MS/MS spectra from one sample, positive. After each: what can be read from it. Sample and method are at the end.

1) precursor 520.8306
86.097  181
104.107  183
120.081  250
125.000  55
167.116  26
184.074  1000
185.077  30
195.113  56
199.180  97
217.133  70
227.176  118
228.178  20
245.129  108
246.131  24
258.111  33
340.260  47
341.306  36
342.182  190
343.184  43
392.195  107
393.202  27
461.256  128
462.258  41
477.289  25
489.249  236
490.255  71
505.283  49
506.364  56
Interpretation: Fragments with one fitting formula: 120.081 C8H10N+, 104.107 C5H14NO+, 86.097 C5H12N+. Commonly read as 120.081 (phenylalanine immonium), 104.107 (choline), though other structures fit. Eluted at 7.6 min.

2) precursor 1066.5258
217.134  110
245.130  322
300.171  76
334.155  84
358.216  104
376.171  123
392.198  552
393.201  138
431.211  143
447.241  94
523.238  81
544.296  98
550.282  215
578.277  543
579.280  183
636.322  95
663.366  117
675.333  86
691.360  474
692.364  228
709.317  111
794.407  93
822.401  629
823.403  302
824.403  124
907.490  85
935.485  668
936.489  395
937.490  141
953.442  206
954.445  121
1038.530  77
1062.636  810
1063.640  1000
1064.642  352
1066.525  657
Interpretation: C56H76N9O8S2+; most likely C56H75N9O8S2 as [M+H]+. No structure assigned. Eluted at 7.7 min.
Chance of each structure for C56H75N9O8S2 [M+H]+: CCC(C)C1NC(=O)C(Cc2c[nH]c3ccccc23)NC(=O)C(Cc2ccccc2)NC(=O)C(Cc2ccccc2)NC(=O)C2CCCN2C(=O)C(CCSC)NC(=O)C(C(C)CC)NC(=O)C(CCSC)NC1=O (in silico), p=0.13 | CCC(C)C1N=C(O)C(Cc2c[nH]c3ccccc23)N=C(O)C(Cc2ccccc2)N=C(O)C(Cc2ccccc2)N=C(O)C2CCCN2C(=O)C(CCSC)N=C(O)C(CC(C)C)N=C(O)C(CCSC)N=C1O, p=0.05 | CCC(C)C1NC(=O)C(CCSC)NC(=O)C(CC(C)C)NC(=O)C(Cc2c[nH]c3ccccc23)NC(=O)C(Cc2ccccc2)NC(=O)C(Cc2ccccc2)NC(=O)C2CCCN2C(=O)C(CCSC)NC1=O (in silico), p=0.04 | other, p=0.78
Peak formulas, by exact mass: m/z 217.134 C13H17N2O+ | m/z 953.442 C50H65N8O7S2+ | m/z 954.445 C54H64N7O5S2+ | m/z 1038.530 C55H76N9O7S2+ | m/z 1066.525 C56H76N9O8S2+ precursor

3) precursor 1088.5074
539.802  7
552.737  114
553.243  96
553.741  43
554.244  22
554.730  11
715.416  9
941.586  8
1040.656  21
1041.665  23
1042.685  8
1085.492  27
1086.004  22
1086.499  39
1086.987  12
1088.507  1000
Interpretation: Tentative composition C56H75N9NaO8S2+. Another ion of the same compound would help confirm this. Eluted at 7.7 min.

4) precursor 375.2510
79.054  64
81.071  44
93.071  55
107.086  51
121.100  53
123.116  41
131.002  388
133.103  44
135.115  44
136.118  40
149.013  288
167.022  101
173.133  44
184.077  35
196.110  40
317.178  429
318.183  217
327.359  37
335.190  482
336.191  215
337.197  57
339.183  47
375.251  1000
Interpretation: Composition C21H36NaO4+; not identified further. Another ion of the same compound would help confirm this. Some main peaks are unassigned, so the spectrum may be mixed. Eluted at 7.7 min.

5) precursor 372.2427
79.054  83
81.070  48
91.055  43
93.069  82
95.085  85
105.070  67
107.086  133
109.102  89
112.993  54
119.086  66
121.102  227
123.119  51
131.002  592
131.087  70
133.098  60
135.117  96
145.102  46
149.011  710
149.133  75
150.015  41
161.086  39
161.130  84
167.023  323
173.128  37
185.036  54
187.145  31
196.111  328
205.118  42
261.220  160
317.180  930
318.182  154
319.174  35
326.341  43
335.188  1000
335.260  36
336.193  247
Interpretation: Fragments with one fitting formula: 135.117 C10H15+, 119.086 C9H11+, 105.070 C8H9+, 95.085 C7H11+, 79.054 C6H7+. Eluted at 7.8 min.

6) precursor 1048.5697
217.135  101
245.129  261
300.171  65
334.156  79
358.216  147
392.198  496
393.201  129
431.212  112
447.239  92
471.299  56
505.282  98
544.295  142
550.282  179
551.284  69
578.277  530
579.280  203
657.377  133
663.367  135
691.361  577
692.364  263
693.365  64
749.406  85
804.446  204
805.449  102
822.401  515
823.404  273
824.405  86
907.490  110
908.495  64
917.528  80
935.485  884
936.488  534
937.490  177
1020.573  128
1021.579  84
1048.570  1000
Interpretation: Tentatively CCC(C)C1NC(=O)C(Cc2c[nH]c3ccccc23)NC(=O)C(Cc2ccccc2)NC(=O)C(Cc2ccccc2)NC(=O)C2CCCN2C(=O)C(CC(C)C)NC(=O)C(CC(C)C)NC(=O)C(CCSC)NC1=O or a related isomer (C57H77N9O8S, [M+H]+). Eluted at 7.8 min.
Chance of each structure for C57H77N9O8S [M+H]+: CCC(C)C1NC(=O)C(Cc2c[nH]c3ccccc23)NC(=O)C(Cc2ccccc2)NC(=O)C(Cc2ccccc2)NC(=O)C2CCCN2C(=O)C(CC(C)C)NC(=O)C(CC(C)C)NC(=O)C(CCSC)NC1=O, p=0.18 | CCC(C)C1NC(=O)C(Cc2c[nH]c3ccccc23)NC(=O)C(Cc2ccccc2)NC(=O)C(Cc2ccccc2)NC(=O)C2CCCN2C(=O)C(C(C)CC)NC(=O)C(C(C)CC)NC(=O)C(CCSC)NC1=O (in silico), p=0.08 | other, p=0.74
Peak formulas, by exact mass: m/z 217.135 C13H17N2O+ | m/z 907.490 C50H67N8O6S+ | m/z 908.495 C55H66N5O7+ | m/z 935.485 C51H67N8O7S+ | m/z 936.488 C55H66N7O5S+ | m/z 1020.573 C56H78N9O7S+ | m/z 1048.570 C57H78N9O8S+ precursor

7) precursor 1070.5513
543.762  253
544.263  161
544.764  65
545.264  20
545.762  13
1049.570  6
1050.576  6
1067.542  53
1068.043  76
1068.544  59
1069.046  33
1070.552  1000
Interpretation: Tentative composition C57H77N9NaO8S+. Another ion of the same compound would help confirm this. Eluted at 7.8 min.

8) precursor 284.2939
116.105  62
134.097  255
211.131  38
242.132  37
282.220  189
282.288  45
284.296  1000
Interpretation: Tentative composition C18H38NO+. Eluted at 8.8 min.

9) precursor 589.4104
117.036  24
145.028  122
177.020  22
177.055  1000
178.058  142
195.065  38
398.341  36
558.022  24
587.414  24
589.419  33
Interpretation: C35H57O7+; most likely C35H56O7 as [M+H]+. No structure assigned. Eluted at 9.3 min.
Chance of each structure for C35H56O7 [M+H]+: COc1cc(C=CC(=O)OCC2COC(=O)CCCCCCCCCCCCCCCCCCCCCO2)ccc1O, p=0.40 | other, p=0.60
Peak formulas, by exact mass: m/z 145.028 C9H5O2+ | m/z 177.055 C10H9O3+

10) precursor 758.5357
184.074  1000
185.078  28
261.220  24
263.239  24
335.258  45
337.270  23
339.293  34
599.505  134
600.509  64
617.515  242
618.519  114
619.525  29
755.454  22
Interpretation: Tentative composition C41H77NO9P+. Eluted at 9.5 min.
Peak formulas, by exact mass: m/z 184.074 C5H15NO4P+ | m/z 335.258 C21H35O3+ | m/z 599.505 C39H67O4+ | m/z 617.515 C39H69O5+

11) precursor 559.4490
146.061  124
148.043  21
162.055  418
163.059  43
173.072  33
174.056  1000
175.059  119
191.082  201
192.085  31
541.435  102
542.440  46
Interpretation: C34H59N2O4+; most likely C34H58N2O4 as [M+H]+. No structure assigned. Eluted at 10.0 min.
Chance of each structure for C34H58N2O4 [M+H]+: CCCCCCCCCCCCCCCCCCCCCCCC(=O)NCCC1(O)C(=O)Nc2ccc(O)cc21 (in silico), p=0.17 | other, p=0.83
Peak formulas, by exact mass: m/z 146.061 C9H8NO+ | m/z 162.055 C9H8NO2+ | m/z 174.056 C10H8NO2+ | m/z 191.082 C10H11N2O2+

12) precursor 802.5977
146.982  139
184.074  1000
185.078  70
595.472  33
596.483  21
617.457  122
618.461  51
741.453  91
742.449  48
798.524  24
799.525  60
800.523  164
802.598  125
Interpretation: Likely the lipid PC 36:2;O (C44H84NO9P, [M+H]+). Eluted at 10.2 min.
Peak formulas, by exact mass: m/z 184.074 C5H15NO4P+ | m/z 617.457 C34H66O7P+ | m/z 802.598 C44H85NO9P+ precursor

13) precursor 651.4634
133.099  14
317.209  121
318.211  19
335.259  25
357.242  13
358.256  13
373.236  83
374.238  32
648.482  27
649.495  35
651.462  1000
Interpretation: C39H64NaO6+; most likely C39H64O6 as [M+Na]+. No structure assigned. Eluted at 10.3 min.
Peak formulas, by exact mass: m/z 317.209 C18H30NaO3+ | m/z 335.259 C21H35O3+ | m/z 357.242 C21H34NaO3+ | m/z 373.236 C21H34NaO4+ | m/z 651.462 C39H64NaO6+ precursor

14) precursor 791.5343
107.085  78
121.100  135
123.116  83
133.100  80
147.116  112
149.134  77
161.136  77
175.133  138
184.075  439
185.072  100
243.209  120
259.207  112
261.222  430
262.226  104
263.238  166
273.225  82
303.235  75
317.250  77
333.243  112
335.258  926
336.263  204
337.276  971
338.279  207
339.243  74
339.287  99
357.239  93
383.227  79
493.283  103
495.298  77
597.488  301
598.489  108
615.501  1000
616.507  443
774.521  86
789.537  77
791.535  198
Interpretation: Mass differences fit C6H8O6 to 615.501. Eluted at 10.3 min.

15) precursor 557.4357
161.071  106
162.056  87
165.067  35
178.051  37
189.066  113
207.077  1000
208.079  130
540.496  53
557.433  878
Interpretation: Ranked ion formulas (unconfirmed): C31H61N2O4S+, score 0.46. Eluted at 10.4 min.

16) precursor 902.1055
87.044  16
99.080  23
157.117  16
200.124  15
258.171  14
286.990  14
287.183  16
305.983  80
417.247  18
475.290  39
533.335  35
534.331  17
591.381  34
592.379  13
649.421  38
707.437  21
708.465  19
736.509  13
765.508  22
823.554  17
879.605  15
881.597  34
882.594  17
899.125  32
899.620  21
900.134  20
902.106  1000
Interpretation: Fragments with one fitting formula: 99.080 C6H11O+, 87.044 C4H7O2+. Eluted at 11.1 min.

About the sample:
Source given for the study: food metagenome
Mass spectrometer: maXis
Method: C18 RP-UHPLC, positive mode, Bruker maXis Impact
Extract: ethanol
Setting: food
Food type: Flax_seeds
Material: golden flaxseed
Study: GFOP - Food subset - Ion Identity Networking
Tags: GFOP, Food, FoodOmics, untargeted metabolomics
